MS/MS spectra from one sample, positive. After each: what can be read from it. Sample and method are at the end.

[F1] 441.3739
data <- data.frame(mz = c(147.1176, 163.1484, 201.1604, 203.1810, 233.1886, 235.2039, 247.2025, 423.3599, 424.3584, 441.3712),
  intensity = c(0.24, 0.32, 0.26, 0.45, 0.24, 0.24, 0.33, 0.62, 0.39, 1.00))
The ion is C30H49O2+. It comes off at 5.6 min.

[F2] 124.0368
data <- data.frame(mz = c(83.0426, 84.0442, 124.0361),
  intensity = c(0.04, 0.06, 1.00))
Tentative composition C4H7NNaO2+. A better scan would help confirm this. It comes off at 8.1 min.
Assigned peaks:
  m/z 84.0442 C4H6NO+ loss of HNaO
  m/z 124.0361 precursor

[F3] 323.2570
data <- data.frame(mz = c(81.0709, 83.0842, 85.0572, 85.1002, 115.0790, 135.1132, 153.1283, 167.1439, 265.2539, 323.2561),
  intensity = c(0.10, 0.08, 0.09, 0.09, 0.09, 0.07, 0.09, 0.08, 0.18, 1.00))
Tentative composition C20H35O3+. It comes off at 5.4 min.

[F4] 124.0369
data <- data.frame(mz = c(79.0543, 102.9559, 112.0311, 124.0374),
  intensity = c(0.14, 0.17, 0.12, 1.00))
Tentative composition C4H7NNaO2+. A better scan would help confirm this. It comes off at 7.6 min.

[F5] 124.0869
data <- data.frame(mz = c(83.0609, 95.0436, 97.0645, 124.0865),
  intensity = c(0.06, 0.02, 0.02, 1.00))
The ion is C6H10N3+. A better scan would help confirm this. It comes off at 8.4 min.
Assigned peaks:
  m/z 83.0609 C4H7N2+ loss of C2H3N
  m/z 124.0865 precursor

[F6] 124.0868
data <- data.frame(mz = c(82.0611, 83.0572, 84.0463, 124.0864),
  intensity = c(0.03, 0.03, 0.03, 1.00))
The ion is C6H10N3+. It comes off at 8.6 min.

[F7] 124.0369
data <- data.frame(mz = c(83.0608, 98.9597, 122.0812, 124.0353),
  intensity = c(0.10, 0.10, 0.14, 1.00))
Tentative composition C4H7NNaO2+. A better scan would help confirm this. It comes off at 7.7 min.

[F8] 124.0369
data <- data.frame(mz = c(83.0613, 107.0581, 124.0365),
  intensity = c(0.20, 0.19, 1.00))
Tentative composition C4H7NNaO2+. A better scan would help confirm this. It comes off at 7.5 min.

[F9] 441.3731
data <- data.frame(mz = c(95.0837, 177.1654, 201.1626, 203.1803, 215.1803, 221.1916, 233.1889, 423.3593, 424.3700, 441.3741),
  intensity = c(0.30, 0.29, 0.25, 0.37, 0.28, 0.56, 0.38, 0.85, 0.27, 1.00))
The ion is C30H49O2+. A better scan would help confirm this. It comes off at 5.6 min.

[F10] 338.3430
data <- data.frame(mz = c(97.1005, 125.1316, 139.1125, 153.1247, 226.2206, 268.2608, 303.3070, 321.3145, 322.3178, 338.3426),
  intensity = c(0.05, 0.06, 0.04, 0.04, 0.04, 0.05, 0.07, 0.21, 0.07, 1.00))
Likely the lipid FA 22:1 amide (C22H43NO, [M+H]+). It comes off at 7.8 min.
Assigned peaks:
  m/z 97.1005 C7H13+
  m/z 125.1316 C9H17+
  m/z 139.1125 C9H15O+ loss of C13H29N
  m/z 321.3145 C22H41O+ loss of NH3
  m/z 338.3426 precursor

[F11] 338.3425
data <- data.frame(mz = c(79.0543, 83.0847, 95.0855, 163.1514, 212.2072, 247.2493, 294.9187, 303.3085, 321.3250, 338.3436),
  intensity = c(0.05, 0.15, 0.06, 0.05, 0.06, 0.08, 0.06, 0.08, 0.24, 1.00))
The ion is C22H44NO+. A better scan would help confirm this. It comes off at 7.8 min.

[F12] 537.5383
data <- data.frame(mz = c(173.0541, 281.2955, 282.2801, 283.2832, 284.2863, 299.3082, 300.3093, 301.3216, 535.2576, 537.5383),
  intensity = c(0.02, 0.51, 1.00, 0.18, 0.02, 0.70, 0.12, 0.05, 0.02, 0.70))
Tentatively N-[2-(hexadecanoylamino)ethyl]hexadecanamide, CCCCCCCCCCCCCCCC(=O)NCCNC(=O)CCCCCCCCCCCCCCC or a related isomer (C34H68N2O2, [M+H]+). Likely class: Fatty Acyls. A better scan would help confirm this. It comes off at 7.5 min.
Candidates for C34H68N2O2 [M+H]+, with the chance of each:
  N-[2-(hexadecanoylamino)ethyl]hexadecanamide, CCCCCCCCCCCCCCCC(=O)NCCNC(=O)CCCCCCCCCCCCCCC, p=0.63
  other, p=0.37
Assigned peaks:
  m/z 281.2955 C18H37N2+
  m/z 282.2801 C18H36NO+
  m/z 301.3216 C18H41N2O+
  m/z 537.5383 precursor

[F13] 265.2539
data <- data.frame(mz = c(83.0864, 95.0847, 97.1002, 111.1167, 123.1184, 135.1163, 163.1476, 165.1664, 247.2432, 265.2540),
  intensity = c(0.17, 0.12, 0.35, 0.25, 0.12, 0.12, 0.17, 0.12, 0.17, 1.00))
Ion C18H33O+, likely [M+H-H2O]+ of C18H34O2; structure open. It comes off at 5.4 min.
Assigned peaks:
  m/z 83.0864 C6H11+ loss of C12H22O
  m/z 95.0847 C7H11+ loss of C11H22O
  m/z 97.1002 C7H13+ loss of C11H20O
  m/z 111.1167 C8H15+ loss of C10H18O
  m/z 135.1163 C10H15+ loss of C8H18O
  m/z 163.1476 C12H19+ loss of C6H14O
  m/z 247.2432 C18H31+ loss of H2O
  m/z 265.2540 precursor

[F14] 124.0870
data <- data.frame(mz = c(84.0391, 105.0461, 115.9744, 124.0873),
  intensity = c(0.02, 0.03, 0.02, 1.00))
Ion C6H10N3+, likely [M+H]+ of C6H9N3; structure open. It comes off at 8.4 min.

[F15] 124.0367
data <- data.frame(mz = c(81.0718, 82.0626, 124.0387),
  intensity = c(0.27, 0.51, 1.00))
Tentative composition C4H7NNaO2+. A better scan would help confirm this. It comes off at 7.9 min.

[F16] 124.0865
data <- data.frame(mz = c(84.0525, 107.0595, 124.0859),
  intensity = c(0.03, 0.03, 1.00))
Ion C6H10N3+, likely [M+H]+ of C6H9N3; structure open. A better scan would help confirm this. It comes off at 8.6 min.
Candidates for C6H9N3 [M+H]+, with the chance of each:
  2-amino-4,6-dimethylpyrimidine, Cc1cc(C)nc(N)n1, p=0.38
  2,5-dimethylpyrimidin-4-amine, Cc1ncc(C)c(N)n1, p=0.03
  2,4,6-trimethyl-1,3,5-triazine, Cc1nc(C)nc(C)n1, p=0.03
  other, p=0.56
Assigned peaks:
  m/z 107.0595 C6H7N2+ loss of NH3
  m/z 124.0859 precursor

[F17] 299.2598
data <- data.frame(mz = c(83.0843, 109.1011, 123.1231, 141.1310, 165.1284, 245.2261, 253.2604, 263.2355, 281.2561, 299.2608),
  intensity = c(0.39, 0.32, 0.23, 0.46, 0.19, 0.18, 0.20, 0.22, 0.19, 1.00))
Small ions: 109.1011 C8H13+. No formula scored well. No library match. It comes off at 5.6 min.

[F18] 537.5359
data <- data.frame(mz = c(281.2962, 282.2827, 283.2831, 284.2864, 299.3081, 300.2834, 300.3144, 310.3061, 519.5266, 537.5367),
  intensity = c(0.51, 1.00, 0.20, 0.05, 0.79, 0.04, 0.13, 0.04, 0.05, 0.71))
The ion is C34H69N2O2+. A better scan would help confirm this. It comes off at 7.4 min.

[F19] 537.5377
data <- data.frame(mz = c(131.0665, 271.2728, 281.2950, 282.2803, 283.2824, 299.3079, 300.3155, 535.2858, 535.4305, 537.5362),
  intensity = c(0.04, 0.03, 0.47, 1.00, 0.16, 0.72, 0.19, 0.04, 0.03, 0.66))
Tentatively N-[2-(hexadecanoylamino)ethyl]hexadecanamide, CCCCCCCCCCCCCCCC(=O)NCCNC(=O)CCCCCCCCCCCCCCC or a related isomer (C34H68N2O2, [M+H]+). Likely class: Fatty Acyls. A better scan would help confirm this. It comes off at 7.4 min.
Candidates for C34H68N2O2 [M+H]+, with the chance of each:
  N-[2-(hexadecanoylamino)ethyl]hexadecanamide, CCCCCCCCCCCCCCCC(=O)NCCNC(=O)CCCCCCCCCCCCCCC, p=0.61
  other, p=0.39
Assigned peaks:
  m/z 281.2950 C18H37N2+
  m/z 282.2803 C18H36NO+
  m/z 537.5362 precursor

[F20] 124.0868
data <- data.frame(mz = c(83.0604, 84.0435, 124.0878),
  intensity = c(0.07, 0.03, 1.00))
The ion is C6H10N3+. Likely class: Diazines. A better scan would help confirm this. It comes off at 8.6 min.
Assigned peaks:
  m/z 83.0604 C4H7N2+ loss of C2H3N
  m/z 124.0878 precursor

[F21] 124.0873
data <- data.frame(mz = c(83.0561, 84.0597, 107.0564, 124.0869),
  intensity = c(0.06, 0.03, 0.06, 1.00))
Tentative composition C6H10N3+. A better scan would help confirm this. It comes off at 8.5 min.

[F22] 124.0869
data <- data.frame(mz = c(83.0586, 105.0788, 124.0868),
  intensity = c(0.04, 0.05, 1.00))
The ion is C6H10N3+. A better scan would help confirm this. It comes off at 8.4 min.

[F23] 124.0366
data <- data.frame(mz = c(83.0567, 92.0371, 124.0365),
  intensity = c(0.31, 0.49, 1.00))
Tentative composition C4H7NNaO2+. A better scan would help confirm this. It comes off at 7.9 min.

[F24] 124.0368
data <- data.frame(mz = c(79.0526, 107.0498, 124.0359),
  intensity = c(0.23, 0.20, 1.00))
Tentative composition C4H7NNaO2+. A better scan would help confirm this. It comes off at 7.9 min.

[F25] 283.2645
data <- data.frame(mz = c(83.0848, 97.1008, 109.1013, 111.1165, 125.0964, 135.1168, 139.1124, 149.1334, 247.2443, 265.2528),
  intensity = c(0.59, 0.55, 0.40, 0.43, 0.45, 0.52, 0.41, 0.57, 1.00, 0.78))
The ion is C18H35O2+. A better scan would help confirm this. It comes off at 5.5 min.
Assigned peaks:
  m/z 83.0848 C6H11+
  m/z 97.1008 C7H13+ loss of C11H22O2
  m/z 109.1013 C8H13+ loss of C10H22O2
  m/z 111.1165 C8H15+ loss of C10H20O2
  m/z 125.0964 C8H13O+ loss of C10H22O
  m/z 135.1168 C10H15+ loss of C8H20O2
  m/z 139.1124 C9H15O+ loss of C9H20O
  m/z 149.1334 C11H17+ loss of C7H18O2
  m/z 265.2528 C18H33O+ loss of H2O

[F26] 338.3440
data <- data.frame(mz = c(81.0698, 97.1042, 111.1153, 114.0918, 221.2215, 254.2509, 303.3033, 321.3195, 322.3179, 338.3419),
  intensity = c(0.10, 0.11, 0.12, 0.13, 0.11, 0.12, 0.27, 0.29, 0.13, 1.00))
The ion is C22H44NO+. A better scan would help confirm this. It comes off at 7.8 min.

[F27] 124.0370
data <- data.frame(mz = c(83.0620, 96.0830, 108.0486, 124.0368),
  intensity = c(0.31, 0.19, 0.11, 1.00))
Tentative composition C4H7NNaO2+. A better scan would help confirm this. It comes off at 8.0 min.

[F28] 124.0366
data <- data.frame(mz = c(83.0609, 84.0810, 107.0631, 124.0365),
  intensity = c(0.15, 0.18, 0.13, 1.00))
Tentative composition C4H7NNaO2+. A better scan would help confirm this. It comes off at 8.0 min.

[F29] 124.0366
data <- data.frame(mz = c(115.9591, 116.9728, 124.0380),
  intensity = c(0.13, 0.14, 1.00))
Tentative composition C4H7NNaO2+. A better scan would help confirm this. It comes off at 6.7 min.

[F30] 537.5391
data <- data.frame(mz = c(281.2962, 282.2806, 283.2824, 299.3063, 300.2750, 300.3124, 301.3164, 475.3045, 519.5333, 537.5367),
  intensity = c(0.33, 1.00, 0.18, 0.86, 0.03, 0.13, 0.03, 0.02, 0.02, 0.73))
Tentatively N-[2-(hexadecanoylamino)ethyl]hexadecanamide, CCCCCCCCCCCCCCCC(=O)NCCNC(=O)CCCCCCCCCCCCCCC or a related isomer (C34H68N2O2, [M+H]+). It comes off at 7.5 min.
Candidates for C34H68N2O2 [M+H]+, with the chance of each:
  N-[2-(hexadecanoylamino)ethyl]hexadecanamide, CCCCCCCCCCCCCCCC(=O)NCCNC(=O)CCCCCCCCCCCCCCC, p=0.66
  other, p=0.34
Assigned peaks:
  m/z 281.2962 C18H37N2+
  m/z 282.2806 C18H36NO+
  m/z 299.3063 C18H39N2O+
  m/z 537.5367 precursor

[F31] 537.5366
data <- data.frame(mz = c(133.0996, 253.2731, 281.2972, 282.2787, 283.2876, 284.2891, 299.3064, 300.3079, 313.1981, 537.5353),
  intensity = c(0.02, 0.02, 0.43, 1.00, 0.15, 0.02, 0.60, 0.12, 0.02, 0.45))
Tentatively N-[2-(hexadecanoylamino)ethyl]hexadecanamide, CCCCCCCCCCCCCCCC(=O)NCCNC(=O)CCCCCCCCCCCCCCC or a related isomer (C34H68N2O2, [M+H]+). Likely class: Fatty Acyls. A better scan would help confirm this. It comes off at 7.5 min.
Candidates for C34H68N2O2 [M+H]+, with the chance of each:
  N-[2-(hexadecanoylamino)ethyl]hexadecanamide, CCCCCCCCCCCCCCCC(=O)NCCNC(=O)CCCCCCCCCCCCCCC, p=0.63
  other, p=0.37
Assigned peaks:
  m/z 282.2787 C18H36NO+
  m/z 299.3064 C18H39N2O+
  m/z 537.5353 precursor

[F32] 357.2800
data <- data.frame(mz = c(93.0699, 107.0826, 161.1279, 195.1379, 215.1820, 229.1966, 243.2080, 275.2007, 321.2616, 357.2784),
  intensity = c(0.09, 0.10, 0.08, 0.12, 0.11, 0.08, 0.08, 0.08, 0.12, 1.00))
Tentative composition C24H37O2+. It comes off at 5.7 min.

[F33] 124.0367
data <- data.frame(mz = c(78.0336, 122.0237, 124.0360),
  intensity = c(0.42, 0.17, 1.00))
Tentative composition C4H7NNaO2+. A better scan would help confirm this. It comes off at 7.9 min.

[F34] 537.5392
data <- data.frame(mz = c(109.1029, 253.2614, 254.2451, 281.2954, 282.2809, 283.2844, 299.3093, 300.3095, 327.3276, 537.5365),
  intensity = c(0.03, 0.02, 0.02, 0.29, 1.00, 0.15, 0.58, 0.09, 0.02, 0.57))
The ion is C34H69N2O2+. A better scan would help confirm this. It comes off at 7.5 min.
